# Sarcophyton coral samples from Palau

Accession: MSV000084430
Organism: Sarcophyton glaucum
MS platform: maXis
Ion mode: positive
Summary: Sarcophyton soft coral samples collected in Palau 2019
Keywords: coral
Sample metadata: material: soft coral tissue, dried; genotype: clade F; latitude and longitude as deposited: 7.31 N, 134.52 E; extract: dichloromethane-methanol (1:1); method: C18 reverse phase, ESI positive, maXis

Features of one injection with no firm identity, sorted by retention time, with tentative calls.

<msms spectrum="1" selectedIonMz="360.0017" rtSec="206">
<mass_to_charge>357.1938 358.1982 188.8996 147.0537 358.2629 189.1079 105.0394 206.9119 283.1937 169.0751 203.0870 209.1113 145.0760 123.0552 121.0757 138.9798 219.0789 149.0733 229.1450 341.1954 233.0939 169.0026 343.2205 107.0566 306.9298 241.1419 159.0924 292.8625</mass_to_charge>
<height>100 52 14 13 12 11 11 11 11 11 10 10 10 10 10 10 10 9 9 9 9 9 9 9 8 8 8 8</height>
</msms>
Small ions: 145.0760 C9H9N2+, 123.0552 C6H7N2O+, 121.0757 C7H9N2+. No confident formula. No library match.

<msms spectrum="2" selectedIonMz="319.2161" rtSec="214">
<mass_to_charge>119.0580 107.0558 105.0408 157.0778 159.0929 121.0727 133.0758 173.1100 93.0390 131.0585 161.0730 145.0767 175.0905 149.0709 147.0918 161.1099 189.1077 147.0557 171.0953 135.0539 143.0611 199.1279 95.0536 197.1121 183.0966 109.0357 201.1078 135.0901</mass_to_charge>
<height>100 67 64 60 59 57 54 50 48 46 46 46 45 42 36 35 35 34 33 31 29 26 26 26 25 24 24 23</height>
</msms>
Tentative composition C22H27N2+. This ion alone may not settle the call. Much of the strong signal is not assigned to this ion.

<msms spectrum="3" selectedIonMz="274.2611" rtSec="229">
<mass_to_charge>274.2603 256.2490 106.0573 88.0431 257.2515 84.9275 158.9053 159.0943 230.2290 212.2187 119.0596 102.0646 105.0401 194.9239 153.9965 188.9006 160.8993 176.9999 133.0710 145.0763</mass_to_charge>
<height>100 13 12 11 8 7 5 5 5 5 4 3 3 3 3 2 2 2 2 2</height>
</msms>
Mass differences fit H2O to 256.2490. No confident formula. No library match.
